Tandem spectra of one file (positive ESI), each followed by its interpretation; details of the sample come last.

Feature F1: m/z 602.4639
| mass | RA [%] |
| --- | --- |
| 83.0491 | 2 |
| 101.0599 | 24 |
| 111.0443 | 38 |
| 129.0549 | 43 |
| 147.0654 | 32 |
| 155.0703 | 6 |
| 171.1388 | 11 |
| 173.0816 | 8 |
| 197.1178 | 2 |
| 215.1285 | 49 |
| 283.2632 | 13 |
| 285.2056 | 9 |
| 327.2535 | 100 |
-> Fragments with one fitting formula: 173.0816 C8H13O4+, 155.0703 C8H11O3+, 147.0654 C6H11O4+, 129.0549 C6H9O3+, 111.0443 C6H7O2+, 101.0599 C5H9O2+. Retention 12.2 min.

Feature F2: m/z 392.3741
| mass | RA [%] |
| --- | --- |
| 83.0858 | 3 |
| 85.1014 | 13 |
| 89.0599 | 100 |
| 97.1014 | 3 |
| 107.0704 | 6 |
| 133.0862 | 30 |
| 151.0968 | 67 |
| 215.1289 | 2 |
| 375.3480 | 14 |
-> Fragments with one fitting formula: 151.0968 C6H15O4+, 133.0862 C6H13O3+, 107.0704 C4H11O3+, 89.0599 C4H9O2+, 85.1014 C6H13+. Possible markers: 133.0862 (polyethylene glycol unit), 89.0599 (polyethylene glycol unit). Retention 11.9 min.

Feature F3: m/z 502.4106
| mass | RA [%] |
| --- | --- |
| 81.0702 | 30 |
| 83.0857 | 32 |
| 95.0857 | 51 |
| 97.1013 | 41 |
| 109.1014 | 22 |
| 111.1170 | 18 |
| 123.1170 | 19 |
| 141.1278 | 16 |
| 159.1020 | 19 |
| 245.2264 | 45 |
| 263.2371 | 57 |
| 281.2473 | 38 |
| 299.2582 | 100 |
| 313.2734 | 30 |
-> Fragments with one fitting formula: 159.1020 C8H15O3+, 141.1278 C9H17O+, 123.1170 C9H15+, 111.1170 C8H15+, 109.1014 C8H13+, 97.1013 C7H13+, 95.0857 C7H11+, 83.0857 C6H11+, 81.0702 C6H9+. Retention 12.1 min.

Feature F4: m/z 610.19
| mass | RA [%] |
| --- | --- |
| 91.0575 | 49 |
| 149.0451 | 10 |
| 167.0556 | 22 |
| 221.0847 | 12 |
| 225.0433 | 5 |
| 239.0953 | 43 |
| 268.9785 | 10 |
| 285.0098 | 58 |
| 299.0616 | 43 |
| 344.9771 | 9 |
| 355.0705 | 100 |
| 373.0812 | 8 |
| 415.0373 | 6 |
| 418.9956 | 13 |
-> Reads as siloxane background ion. (p = 0.95). Retention 12.2 min.

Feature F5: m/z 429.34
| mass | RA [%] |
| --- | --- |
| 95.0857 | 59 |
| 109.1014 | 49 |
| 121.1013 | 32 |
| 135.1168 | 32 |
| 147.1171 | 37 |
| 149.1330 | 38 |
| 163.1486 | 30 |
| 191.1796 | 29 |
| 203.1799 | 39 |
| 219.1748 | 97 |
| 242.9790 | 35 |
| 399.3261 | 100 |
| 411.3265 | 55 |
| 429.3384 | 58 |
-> Fragments with one fitting formula: 163.1486 C12H19+, 149.1330 C11H17+, 147.1171 C11H15+, 135.1168 C10H15+, 121.1013 C9H13+, 109.1014 C8H13+, 95.0857 C7H11+. Retention 12.5 min.

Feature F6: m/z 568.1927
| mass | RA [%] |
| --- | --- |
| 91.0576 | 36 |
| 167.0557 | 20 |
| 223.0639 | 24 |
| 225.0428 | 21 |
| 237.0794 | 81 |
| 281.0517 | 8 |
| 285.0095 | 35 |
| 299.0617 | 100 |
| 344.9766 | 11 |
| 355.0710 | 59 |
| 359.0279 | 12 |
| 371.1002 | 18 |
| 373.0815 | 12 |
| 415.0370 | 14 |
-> Reads as siloxane background ion. (p = 0.95). Retention 11.8 min.

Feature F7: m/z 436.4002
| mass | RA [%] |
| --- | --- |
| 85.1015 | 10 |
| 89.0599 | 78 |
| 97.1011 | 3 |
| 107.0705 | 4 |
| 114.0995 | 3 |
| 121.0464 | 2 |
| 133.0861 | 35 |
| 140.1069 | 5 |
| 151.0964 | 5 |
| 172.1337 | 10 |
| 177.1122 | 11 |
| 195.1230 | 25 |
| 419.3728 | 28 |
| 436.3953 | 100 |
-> Fragments with one fitting formula: 172.1337 C9H18NO2+, 151.0964 C6H15O4+, 140.1069 C8H14NO+, 133.0861 C6H13O3+, 107.0705 C4H11O3+, 89.0599 C4H9O2+, 85.1015 C6H13+. Possible markers: 133.0861 (polyethylene glycol unit), 89.0599 (polyethylene glycol unit). Retention 11.9 min.

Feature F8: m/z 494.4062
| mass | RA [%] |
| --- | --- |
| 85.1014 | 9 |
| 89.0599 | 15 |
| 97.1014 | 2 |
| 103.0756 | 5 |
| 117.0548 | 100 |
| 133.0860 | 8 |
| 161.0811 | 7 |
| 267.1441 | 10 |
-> Fragments with one fitting formula: 161.0811 C7H13O4+, 133.0860 C6H13O3+, 117.0548 C5H9O3+, 89.0599 C4H9O2+, 85.1014 C6H13+. Possible markers: 89.0599 (polyethylene glycol unit). Retention 11.8 min.

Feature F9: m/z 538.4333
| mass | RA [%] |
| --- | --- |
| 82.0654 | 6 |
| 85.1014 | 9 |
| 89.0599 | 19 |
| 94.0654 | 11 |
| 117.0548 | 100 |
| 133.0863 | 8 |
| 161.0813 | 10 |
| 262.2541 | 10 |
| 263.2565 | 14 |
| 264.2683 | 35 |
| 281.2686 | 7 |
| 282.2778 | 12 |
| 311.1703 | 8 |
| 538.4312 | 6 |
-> Fragments with one fitting formula: 161.0813 C7H13O4+, 133.0863 C6H13O3+, 117.0548 C5H9O3+, 94.0654 C6H8N+, 89.0599 C4H9O2+, 85.1014 C6H13+, 82.0654 C5H8N+. Possible markers: 89.0599 (polyethylene glycol unit). Retention 11.8 min.

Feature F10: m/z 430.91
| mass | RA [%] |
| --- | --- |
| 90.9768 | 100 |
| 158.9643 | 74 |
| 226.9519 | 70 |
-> Reads as inorganic or metal-containing ion. (p = 0.80). Retention 12.6 min.

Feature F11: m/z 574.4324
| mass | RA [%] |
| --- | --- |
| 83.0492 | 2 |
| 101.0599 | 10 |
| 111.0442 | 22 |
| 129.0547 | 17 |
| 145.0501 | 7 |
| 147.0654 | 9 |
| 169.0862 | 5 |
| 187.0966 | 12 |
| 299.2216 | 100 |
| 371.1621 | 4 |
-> Fragments with one fitting formula: 169.0862 C9H13O3+, 147.0654 C6H11O4+, 145.0501 C6H9O4+, 129.0547 C6H9O3+, 111.0442 C6H7O2+, 101.0599 C5H9O2+. Retention 11.9 min.

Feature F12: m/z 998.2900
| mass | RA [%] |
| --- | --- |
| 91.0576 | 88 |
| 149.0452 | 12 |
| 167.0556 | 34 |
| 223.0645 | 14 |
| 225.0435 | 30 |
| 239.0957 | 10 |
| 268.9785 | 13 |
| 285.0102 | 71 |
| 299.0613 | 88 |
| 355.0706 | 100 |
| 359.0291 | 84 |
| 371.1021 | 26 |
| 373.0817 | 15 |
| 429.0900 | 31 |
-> Reads as siloxane background ion. (p = 0.95). Retention 12.4 min.

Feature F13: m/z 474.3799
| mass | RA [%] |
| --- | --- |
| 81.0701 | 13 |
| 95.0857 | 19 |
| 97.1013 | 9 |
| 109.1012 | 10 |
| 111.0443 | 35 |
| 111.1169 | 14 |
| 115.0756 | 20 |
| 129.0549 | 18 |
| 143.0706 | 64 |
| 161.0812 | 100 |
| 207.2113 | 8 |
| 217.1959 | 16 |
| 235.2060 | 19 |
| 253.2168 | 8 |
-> Fragments with one fitting formula: 161.0812 C7H13O4+, 143.0706 C7H11O3+, 129.0549 C6H9O3+, 115.0756 C6H11O2+, 111.1169 C8H15+, 111.0443 C6H7O2+, 109.1012 C8H13+, 97.1013 C7H13+, 95.0857 C7H11+, 81.0701 C6H9+. Retention 11.7 min.

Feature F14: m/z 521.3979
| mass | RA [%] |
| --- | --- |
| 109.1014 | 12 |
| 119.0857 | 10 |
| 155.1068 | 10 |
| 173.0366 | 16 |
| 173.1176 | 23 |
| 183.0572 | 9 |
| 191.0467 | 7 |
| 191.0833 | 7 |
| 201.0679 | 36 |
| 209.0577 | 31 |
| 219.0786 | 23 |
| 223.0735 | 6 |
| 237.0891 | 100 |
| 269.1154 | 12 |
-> Fragments with one fitting formula: 173.1176 C9H17O3+, 155.1068 C9H15O2+, 119.0857 C9H11+, 109.1014 C8H13+. Retention 11.7 min.

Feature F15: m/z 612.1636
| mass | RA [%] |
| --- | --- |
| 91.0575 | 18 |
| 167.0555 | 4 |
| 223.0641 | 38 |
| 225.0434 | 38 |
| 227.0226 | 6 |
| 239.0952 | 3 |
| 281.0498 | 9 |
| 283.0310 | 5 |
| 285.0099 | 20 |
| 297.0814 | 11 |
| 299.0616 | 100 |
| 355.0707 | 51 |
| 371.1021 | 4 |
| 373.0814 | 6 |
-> Reads as siloxane background ion. (p = 0.95). Retention 12.4 min.

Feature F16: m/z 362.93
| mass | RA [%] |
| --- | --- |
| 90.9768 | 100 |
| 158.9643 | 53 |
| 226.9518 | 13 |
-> Probably not a sample metabolite as such: salt cluster ion, C2H9O10SNa6+. (p = 0.97). Retention 12.2 min.

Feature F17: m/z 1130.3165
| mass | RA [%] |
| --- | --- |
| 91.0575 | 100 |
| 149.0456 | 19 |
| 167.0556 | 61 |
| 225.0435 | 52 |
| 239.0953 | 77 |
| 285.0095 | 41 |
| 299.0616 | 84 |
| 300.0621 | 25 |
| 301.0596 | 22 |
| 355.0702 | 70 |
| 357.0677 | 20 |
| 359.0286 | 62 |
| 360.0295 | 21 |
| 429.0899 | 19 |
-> Reads as siloxane background ion. (p = 0.95). Retention 12.1 min.

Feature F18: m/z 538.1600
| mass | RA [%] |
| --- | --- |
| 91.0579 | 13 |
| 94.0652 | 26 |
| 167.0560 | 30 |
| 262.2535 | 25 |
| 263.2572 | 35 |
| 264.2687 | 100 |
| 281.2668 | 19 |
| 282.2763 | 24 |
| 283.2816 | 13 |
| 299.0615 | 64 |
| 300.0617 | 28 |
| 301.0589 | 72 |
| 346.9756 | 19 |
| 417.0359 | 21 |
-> Fragments with one fitting formula: 94.0652 C6H8N+. Retention 12.1 min.

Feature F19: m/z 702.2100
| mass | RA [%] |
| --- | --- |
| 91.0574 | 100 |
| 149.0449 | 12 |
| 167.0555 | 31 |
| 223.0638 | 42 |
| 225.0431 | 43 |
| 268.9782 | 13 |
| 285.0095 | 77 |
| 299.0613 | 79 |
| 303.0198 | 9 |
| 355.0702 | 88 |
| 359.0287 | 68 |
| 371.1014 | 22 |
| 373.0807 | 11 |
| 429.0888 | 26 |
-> Reads as siloxane background ion. (p = 0.95). Retention 12.0 min.

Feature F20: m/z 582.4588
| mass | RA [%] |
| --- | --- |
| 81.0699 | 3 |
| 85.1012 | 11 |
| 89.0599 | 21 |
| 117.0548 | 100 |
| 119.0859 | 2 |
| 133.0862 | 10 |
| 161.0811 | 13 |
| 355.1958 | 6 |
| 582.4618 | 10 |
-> Fragments with one fitting formula: 161.0811 C7H13O4+, 133.0862 C6H13O3+, 117.0548 C5H9O3+, 89.0599 C4H9O2+, 85.1012 C6H13+. Possible markers: 89.0599 (polyethylene glycol unit). Retention 11.7 min.

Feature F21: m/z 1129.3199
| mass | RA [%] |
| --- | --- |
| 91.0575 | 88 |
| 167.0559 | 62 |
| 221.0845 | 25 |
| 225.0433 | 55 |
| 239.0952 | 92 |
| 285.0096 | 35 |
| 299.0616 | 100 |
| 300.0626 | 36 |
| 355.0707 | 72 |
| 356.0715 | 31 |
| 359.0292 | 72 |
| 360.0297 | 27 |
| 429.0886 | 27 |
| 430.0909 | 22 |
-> Reads as siloxane background ion. (p = 0.95). Retention 12.5 min.

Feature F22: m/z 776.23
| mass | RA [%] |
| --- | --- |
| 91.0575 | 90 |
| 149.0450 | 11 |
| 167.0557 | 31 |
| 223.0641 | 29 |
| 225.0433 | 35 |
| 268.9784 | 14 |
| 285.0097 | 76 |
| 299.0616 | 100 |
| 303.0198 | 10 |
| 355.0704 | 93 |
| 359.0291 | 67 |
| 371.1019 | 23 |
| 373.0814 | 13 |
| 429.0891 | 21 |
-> Reads as siloxane background ion. (p = 0.95). Retention 12.6 min.

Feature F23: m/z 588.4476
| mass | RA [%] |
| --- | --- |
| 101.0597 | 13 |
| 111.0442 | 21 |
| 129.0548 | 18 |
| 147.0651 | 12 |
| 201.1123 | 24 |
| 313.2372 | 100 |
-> Fragments with one fitting formula: 147.0651 C6H11O4+, 129.0548 C6H9O3+, 111.0442 C6H7O2+, 101.0597 C5H9O2+. Retention 12.0 min.

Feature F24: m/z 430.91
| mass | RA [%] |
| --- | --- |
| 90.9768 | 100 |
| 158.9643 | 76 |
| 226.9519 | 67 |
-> Reads as inorganic or metal-containing ion. (p = 0.80). Retention 12.2 min.

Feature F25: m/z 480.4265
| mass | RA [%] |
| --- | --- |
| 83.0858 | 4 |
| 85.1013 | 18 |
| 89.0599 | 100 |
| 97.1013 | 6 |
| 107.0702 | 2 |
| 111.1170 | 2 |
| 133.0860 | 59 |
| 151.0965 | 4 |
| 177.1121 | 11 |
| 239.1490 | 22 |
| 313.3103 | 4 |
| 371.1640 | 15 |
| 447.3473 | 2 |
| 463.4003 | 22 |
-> Fragments with one fitting formula: 133.0860 C6H13O3+, 97.1013 C7H13+, 89.0599 C4H9O2+, 85.1013 C6H13+. Possible markers: 133.0860 (polyethylene glycol unit), 89.0599 (polyethylene glycol unit). Retention 11.9 min.

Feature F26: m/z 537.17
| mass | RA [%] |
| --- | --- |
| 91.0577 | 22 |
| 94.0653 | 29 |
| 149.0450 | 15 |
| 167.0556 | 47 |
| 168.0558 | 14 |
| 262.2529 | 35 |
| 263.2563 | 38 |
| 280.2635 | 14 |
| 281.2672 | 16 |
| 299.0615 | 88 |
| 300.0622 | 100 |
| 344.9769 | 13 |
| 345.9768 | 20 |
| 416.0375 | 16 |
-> Reads as siloxane background ion. (p = 0.95). Retention 12.1 min.

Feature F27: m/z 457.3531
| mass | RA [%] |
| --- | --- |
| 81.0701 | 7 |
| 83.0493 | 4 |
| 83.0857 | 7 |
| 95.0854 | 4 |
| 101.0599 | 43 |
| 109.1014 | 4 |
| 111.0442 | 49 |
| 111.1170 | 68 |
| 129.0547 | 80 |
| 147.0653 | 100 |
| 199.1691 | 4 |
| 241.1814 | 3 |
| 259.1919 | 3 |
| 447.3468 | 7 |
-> Fragments with one fitting formula: 147.0653 C6H11O4+, 129.0547 C6H9O3+, 111.1170 C8H15+, 111.0442 C6H7O2+, 101.0599 C5H9O2+, 83.0857 C6H11+, 81.0701 C6H9+. Retention 11.7 min.

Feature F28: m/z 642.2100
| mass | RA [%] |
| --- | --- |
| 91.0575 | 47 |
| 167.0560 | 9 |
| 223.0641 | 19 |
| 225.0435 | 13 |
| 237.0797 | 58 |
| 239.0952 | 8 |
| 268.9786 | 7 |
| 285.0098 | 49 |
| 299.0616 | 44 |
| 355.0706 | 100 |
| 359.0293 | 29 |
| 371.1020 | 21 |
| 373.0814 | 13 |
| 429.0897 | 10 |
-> Reads as siloxane background ion. (p = 0.95). Retention 12.4 min.

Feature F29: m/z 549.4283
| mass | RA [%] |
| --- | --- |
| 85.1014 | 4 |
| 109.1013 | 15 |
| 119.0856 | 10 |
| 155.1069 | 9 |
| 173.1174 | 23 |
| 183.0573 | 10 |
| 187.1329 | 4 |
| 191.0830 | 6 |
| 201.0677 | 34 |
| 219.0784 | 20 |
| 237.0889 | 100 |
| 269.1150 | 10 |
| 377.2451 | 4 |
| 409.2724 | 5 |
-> Fragments with one fitting formula: 173.1174 C9H17O3+, 155.1069 C9H15O2+, 119.0856 C9H11+, 109.1013 C8H13+. Retention 12.1 min.

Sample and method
Source given for the study: environmental samples
Instrument: Q Exactive
Study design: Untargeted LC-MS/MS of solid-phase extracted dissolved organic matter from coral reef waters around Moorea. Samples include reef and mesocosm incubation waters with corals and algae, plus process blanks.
Extract: solid-phase extraction (PPL)
Material: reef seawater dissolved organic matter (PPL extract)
Setting: coral reef, Moorea
Study: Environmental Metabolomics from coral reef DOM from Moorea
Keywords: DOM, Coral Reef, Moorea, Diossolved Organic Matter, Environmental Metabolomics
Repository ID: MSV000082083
